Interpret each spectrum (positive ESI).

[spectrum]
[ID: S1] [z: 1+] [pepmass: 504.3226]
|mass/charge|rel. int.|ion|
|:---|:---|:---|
|375.1716|100|C21H28O4P+|
|431.2338|70|C25H36O4P+ loss of C4H11N|
|487.2968|21|C29H44O4P+ loss of NH3|
|319.1089|7|C17H20O4P+|
Result: Ion formula probably C29H47NO4P+. (p = 0.59). tR 5.8 min.
Chance of each structure for C29H43O4P [M+NH4]+: CC(C)(C)c1cc2c(c(C(C)(C)C)c1)OP(=O)(O)Oc1c(cc(C(C)(C)C)cc1C(C)(C)C)C2, p=0.47 | other, p=0.53

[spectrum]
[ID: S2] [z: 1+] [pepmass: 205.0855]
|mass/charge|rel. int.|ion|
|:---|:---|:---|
|205.0858|100|C12H13O3+ precursor|
|116.0611|5|C9H8+•|
|197.9102|4||
Result: Ion formula probably C12H13O3+. This scan alone may not settle the call. (p = 0.70). tR 5.4 min.

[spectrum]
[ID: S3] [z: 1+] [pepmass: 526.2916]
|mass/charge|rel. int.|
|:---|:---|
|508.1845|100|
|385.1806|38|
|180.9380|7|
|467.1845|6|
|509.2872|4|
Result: Ion formula probably C30H36N7O2+. This scan alone may not settle the call. tR 6.7 min.

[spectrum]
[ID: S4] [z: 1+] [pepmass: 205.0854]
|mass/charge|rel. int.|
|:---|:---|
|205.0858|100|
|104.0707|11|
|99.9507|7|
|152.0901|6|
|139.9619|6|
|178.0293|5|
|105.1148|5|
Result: Ion formula probably C12H13O3+. This scan alone may not settle the call. tR 5.6 min.

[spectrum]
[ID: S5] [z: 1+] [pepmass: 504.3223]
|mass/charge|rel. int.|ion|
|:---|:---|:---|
|375.1717|100|C21H28O4P+|
|431.2339|71|C25H36O4P+ loss of C4H11N|
|487.2969|22|C29H44O4P+ loss of NH3|
|319.1086|7|C17H20O4P+|
Result: Ion formula probably C29H47NO4P+. (p = 0.59). tR 5.9 min.
Chance of each structure for C29H43O4P [M+NH4]+: CC(C)(C)c1cc2c(c(C(C)(C)C)c1)OP(=O)(O)Oc1c(cc(C(C)(C)C)cc1C(C)(C)C)C2, p=0.47 | other, p=0.53

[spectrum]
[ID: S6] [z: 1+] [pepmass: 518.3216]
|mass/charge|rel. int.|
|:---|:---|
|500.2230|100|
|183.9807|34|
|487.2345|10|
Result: Composition C26H49NO7P+; not identified further. This scan alone may not settle the call. Much of the strong signal is not assigned to this ion. tR 6.1 min.

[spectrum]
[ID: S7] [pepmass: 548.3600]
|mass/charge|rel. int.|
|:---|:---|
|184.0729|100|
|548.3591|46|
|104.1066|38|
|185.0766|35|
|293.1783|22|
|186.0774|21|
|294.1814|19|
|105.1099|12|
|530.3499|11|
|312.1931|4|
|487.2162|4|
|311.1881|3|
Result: A weak lead: LPC 20:3, C28H52NO7P, [M+H]+. What was isolated is the M+2 isotope of that ion. (p = 0.62). tR 7.3 min.

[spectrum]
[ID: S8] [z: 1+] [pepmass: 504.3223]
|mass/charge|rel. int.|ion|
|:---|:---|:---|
|375.1715|100|C21H28O4P+|
|431.2337|73|C25H36O4P+ loss of C4H11N|
|487.2966|20|C29H44O4P+ loss of NH3|
|319.1088|7|C17H20O4P+|
Result: Ion formula probably C29H47NO4P+. (p = 0.59). tR 5.6 min.
Chance of each structure for C29H43O4P [M+NH4]+: CC(C)(C)c1cc2c(c(C(C)(C)C)c1)OP(=O)(O)Oc1c(cc(C(C)(C)C)cc1C(C)(C)C)C2, p=0.47 | other, p=0.53

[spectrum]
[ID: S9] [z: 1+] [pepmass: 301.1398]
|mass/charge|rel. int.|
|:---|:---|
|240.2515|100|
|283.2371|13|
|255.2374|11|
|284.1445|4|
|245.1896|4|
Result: Composition C16H22NaO4+; not identified further. This ion alone may not settle the call. Much of the strong signal is not assigned to this ion. tR 6.8 min.

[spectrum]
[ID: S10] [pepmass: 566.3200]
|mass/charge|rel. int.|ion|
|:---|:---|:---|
|507.2480|100|C25H41NaO7P+ loss of C3H9N|
|104.1068|38|C5H14NO+|
|566.3212|13|C28H50NNaO7P+ precursor|
|146.9817|5|C2H5NaO4P+|
Result: Likely the lipid LPC 20:4 (C28H50NO7P, [M+Na]+). (p = 0.89). tR 6.7 min.

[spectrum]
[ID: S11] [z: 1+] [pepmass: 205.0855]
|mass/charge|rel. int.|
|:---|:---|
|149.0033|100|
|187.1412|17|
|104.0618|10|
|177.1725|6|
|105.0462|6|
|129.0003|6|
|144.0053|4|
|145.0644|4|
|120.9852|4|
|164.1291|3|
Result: Ion formula probably C12H13O3+. This scan alone may not settle the call. Much of the strong signal is not assigned to this ion. tR 5.4 min.

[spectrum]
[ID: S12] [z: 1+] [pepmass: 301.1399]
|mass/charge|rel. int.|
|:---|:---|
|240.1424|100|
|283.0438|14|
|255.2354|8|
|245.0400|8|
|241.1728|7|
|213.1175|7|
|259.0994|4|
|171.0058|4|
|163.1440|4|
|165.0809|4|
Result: Composition C16H22NaO4+; not identified further. This ion alone may not settle the call. tR 7.1 min.

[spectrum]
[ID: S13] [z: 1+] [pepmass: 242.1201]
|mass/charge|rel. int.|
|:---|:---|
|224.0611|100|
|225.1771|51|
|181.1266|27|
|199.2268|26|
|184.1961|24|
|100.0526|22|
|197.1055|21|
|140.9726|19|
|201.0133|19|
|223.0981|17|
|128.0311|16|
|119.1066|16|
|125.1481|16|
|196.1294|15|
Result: Ion formula probably C12H20NO2S+. This scan alone may not settle the call. Much of the strong signal is not assigned to this ion. tR 5.5 min.

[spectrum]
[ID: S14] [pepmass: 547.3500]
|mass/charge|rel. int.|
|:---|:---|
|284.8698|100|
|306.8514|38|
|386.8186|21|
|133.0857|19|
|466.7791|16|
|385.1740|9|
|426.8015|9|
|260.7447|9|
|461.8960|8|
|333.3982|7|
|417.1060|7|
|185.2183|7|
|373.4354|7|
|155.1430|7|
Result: Low-mass fragments fit 155.1430 C10H19O+, 133.0857 C6H13O3+. Often a marker: 133.0857 (polyethylene glycol unit); isomers are possible. Formula: undetermined. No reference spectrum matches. tR 5.5 min.

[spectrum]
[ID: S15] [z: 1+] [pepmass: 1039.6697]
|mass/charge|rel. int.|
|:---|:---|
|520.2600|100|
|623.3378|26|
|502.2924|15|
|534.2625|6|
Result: Ion formula probably C52H101N2O14P2+. This scan alone may not settle the call. Much of the strong signal is not assigned to this ion. tR 6.9 min.

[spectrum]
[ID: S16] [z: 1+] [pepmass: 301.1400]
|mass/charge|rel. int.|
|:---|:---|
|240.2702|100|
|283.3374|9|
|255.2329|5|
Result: Ion formula probably C16H22NaO4+. Much of the strong signal is not assigned to this ion. tR 6.3 min.

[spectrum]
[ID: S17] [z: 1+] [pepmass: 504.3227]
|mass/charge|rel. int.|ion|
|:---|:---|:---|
|375.1715|100|C21H28O4P+|
|431.2337|72|C25H36O4P+ loss of C4H11N|
|487.2966|21|C29H44O4P+ loss of NH3|
|319.1090|7|C17H20O4P+|
Result: Ion formula probably C29H47NO4P+. (p = 0.59). tR 5.4 min.
Chance of each structure for C29H43O4P [M+NH4]+: CC(C)(C)c1cc2c(c(C(C)(C)C)c1)OP(=O)(O)Oc1c(cc(C(C)(C)C)cc1C(C)(C)C)C2, p=0.47 | other, p=0.53

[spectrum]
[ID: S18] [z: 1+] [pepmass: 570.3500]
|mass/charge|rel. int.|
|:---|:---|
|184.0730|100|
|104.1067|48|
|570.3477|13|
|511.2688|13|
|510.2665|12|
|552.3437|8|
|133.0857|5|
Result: Low-mass fragments fit 133.0857 C6H13O3+, 104.1067 C5H14NO+. Often a marker: 104.1067 (choline); isomers are possible. Formula candidates: C28H54NNaO7P+ (score 0.16, explains 73%). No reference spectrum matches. tR 7.3 min.

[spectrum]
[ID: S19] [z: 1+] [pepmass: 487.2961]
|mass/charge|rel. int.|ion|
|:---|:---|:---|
|375.1716|100|C21H28O4P+|
|319.1089|18|C17H20O4P+|
|431.2337|15|C25H36O4P+ loss of C4H8|
Result: [M+H]+ of C29H43O4P; best candidate, uncertain: CC(C)(C)c1cc2c(c(C(C)(C)C)c1)OP(=O)(O)Oc1c(cc(C(C)(C)C)cc1C(C)(C)C)C2. Class: Organic phosphoric acids and derivatives. (p = 0.54). tR 5.8 min.
Chance of each structure for C29H43O4P [M+H]+: CC(C)(C)c1cc2c(c(C(C)(C)C)c1)OP(=O)(O)Oc1c(cc(C(C)(C)C)cc1C(C)(C)C)C2, p=0.54 | CC(C)(C)c1ccc2c(C(C)(C)C)c1Cc1c(C(C)(C)C)ccc(c1C(C)(C)C)OP(=O)(O)O2, p=0.04 | COP1(=O)Oc2c(cc(C(C)(C)C)cc2C(C)(C)C)-c2cc(C(C)(C)C)cc(C(C)(C)C)c2O1, p=0.04 | CC(C)(C)c1cc2c(c(C(C)(C)C)c1)Cc1c(cc(C(C)(C)C)cc1C(C)(C)C)OP(=O)(O)O2, p=0.04 | other, p=0.34

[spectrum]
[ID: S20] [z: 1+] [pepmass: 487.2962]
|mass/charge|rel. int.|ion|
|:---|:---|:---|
|375.1717|100|C21H28O4P+|
|319.1090|17|C17H20O4P+|
|431.2340|16|C25H36O4P+ loss of C4H8|
Result: [M+H]+ of C29H43O4P; best candidate, uncertain: CC(C)(C)c1cc2c(c(C(C)(C)C)c1)OP(=O)(O)Oc1c(cc(C(C)(C)C)cc1C(C)(C)C)C2. Class: Organic phosphoric acids and derivatives. (p = 0.53). tR 5.4 min.
Chance of each structure for C29H43O4P [M+H]+: CC(C)(C)c1cc2c(c(C(C)(C)C)c1)OP(=O)(O)Oc1c(cc(C(C)(C)C)cc1C(C)(C)C)C2, p=0.53 | CC(C)(C)c1ccc2c(C(C)(C)C)c1Cc1c(C(C)(C)C)ccc(c1C(C)(C)C)OP(=O)(O)O2, p=0.04 | COP1(=O)Oc2c(cc(C(C)(C)C)cc2C(C)(C)C)-c2cc(C(C)(C)C)cc(C(C)(C)C)c2O1, p=0.04 | CC(C)(C)c1cc2c(c(C(C)(C)C)c1)Cc1c(cc(C(C)(C)C)cc1C(C)(C)C)OP(=O)(O)O2, p=0.04 | other, p=0.35

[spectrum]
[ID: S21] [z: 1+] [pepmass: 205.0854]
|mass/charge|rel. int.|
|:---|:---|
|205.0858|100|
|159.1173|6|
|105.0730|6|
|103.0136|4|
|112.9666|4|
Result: Ion formula probably C12H13O3+. This scan alone may not settle the call. tR 5.2 min.

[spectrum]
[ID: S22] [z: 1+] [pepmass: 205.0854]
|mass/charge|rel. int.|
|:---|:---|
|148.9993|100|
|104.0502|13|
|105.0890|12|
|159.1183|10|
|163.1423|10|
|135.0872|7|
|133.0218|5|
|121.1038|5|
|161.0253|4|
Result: Ion formula probably C12H13O3+. This scan alone may not settle the call. Much of the strong signal is not assigned to this ion. tR 5.7 min.

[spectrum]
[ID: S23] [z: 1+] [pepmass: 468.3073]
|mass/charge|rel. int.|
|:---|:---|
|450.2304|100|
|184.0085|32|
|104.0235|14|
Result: Composition C22H47NO7P+; not identified further. This scan alone may not settle the call. Much of the strong signal is not assigned to this ion. tR 6.2 min.

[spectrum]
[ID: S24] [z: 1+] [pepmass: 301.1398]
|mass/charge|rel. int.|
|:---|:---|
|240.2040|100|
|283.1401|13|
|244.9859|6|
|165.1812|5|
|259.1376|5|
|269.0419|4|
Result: Composition C16H22NaO4+; not identified further. This ion alone may not settle the call. tR 7.2 min.

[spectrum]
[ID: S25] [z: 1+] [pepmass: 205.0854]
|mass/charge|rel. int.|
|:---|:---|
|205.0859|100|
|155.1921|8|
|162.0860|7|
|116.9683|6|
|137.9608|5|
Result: Ion formula probably C12H13O3+. tR 5.8 min.

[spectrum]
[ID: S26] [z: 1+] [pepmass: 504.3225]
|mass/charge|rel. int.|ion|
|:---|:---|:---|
|375.1715|100|C21H28O4P+|
|431.2335|71|C25H36O4P+ loss of C4H11N|
|487.2964|21|C29H44O4P+ loss of NH3|
|319.1086|7|C17H20O4P+|
Result: Ion formula probably C29H47NO4P+. (p = 0.59). tR 5.1 min.
Chance of each structure for C29H43O4P [M+NH4]+: CC(C)(C)c1cc2c(c(C(C)(C)C)c1)OP(=O)(O)Oc1c(cc(C(C)(C)C)cc1C(C)(C)C)C2, p=0.47 | other, p=0.53

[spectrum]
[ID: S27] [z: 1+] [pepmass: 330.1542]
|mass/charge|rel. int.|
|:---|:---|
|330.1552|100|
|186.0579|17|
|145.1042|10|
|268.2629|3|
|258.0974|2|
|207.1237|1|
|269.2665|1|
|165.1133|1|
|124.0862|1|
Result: Formula candidates: C16H28NO2S2+ (score 0.85, explains 69%). The first would be C16H27NO2S2 as [M+H]+. If C16H28NO2S2+: main product ions: 258.0974 C12H20NOS2+, 207.1237 C10H23S2+, 186.0579 C8H12NO2S+, 145.1042 C8H17S+. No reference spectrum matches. tR 5.5 min.

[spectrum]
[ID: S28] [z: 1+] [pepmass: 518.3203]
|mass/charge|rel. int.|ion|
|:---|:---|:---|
|146.9817|100|C2H5NaO4P+|
|459.2478|98|C21H41NaO7P+ loss of C3H9N|
|313.2734|70|C19H37O3+|
|518.3218|23|C24H50NNaO7P+ precursor|
|335.2551|3||
Result: A weak lead: LPC 16:0, C24H50NO7P, [M+Na]+. (p = 0.64). tR 7.2 min.

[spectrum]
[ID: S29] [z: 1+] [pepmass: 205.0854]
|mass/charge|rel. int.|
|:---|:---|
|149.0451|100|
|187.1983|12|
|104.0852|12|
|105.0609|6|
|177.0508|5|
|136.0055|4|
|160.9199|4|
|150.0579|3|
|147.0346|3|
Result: Ion formula probably C12H13O3+. This scan alone may not settle the call. Much of the strong signal is not assigned to this ion. tR 5.9 min.

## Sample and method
Species: Homo sapiens
MS platform: LTQ Velos ETD
Study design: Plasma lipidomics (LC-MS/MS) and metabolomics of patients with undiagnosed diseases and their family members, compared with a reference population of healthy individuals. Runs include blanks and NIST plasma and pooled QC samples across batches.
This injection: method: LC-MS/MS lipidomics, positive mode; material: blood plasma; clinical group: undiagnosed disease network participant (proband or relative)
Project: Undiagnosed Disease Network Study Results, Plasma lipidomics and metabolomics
